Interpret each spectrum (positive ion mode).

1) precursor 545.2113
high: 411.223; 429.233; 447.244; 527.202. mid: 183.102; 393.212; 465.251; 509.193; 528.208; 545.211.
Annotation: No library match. Candidate ion formulas, none certain: C31H33N2O5S+ 0.48. Mass differences fit H2O to 527.202, SO3 to 465.251. Observed at 4.7 min.

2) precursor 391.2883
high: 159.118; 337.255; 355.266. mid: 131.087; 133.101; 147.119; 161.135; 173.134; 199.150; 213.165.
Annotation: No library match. Formula: undetermined. Mass differences fit 2 H2O to 355.266, 3 H2O to 337.255. Low-mass fragments fit 133.101 C10H13+. Observed at 4.9 min.

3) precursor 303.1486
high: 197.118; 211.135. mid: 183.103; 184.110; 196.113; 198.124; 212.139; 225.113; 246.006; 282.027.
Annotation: Best ion formula, uncertain: C20H19N2O+. Much of the strong signal is not assigned to this ion. Observed at 4.5 min.

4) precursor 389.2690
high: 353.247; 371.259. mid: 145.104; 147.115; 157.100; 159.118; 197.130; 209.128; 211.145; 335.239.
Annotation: Composition C24H37O4+; not identified further. A better scan would help confirm this. Observed at 4.5 min.

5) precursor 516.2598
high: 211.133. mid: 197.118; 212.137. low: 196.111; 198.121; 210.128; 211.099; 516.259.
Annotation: Best ion formula, uncertain: C28H38NO8+. A better scan would help confirm this. Observed at 4.3 min.

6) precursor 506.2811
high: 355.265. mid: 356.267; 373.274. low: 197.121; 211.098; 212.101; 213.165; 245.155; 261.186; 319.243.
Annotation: Best ion formula, uncertain: C24H44NO8S+. A better scan would help confirm this. Observed at 4.7 min.
Ranked candidates for C24H40O8S [M+NH4]+: Cholic acid 3-sulfate, CC(CCC(=O)O)C1CCC2C3C(O)CC4CC(OS(=O)(=O)O)CCC4(C)C3CC(O)C12C, p=18% | CC(CCC(=O)OS(=O)(=O)O)C1CCC2C3C(O)CC4CC(O)CCC4(C)C3CC(O)C12C, p=3% | other, p=79%

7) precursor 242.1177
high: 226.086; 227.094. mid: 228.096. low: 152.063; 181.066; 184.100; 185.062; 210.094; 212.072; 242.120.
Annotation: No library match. Candidate ion formulas, none certain: C15H16NO2+ 0.90. If right, neutral C15H15NO2, [M+H]+. Observed at 4.4 min.

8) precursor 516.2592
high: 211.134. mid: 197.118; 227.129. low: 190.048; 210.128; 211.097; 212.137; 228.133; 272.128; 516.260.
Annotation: Best ion formula, uncertain: C28H38NO8+. A better scan would help confirm this. Observed at 4.4 min.

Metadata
Sample origin: Mus musculus
Instrument: impact
Study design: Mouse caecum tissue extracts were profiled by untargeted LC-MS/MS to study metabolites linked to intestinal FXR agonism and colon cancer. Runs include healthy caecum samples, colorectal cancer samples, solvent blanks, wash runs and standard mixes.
This injection: extract: methanol-water (1:1); method: C18 RP-UHPLC, Bruker Maxis Impact, positive ESI; health: healthy; material: caecum tissue
Dataset: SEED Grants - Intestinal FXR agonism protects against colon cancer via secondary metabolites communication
Tags: SEED Grants, Mouse, GNPS, Metabolomics
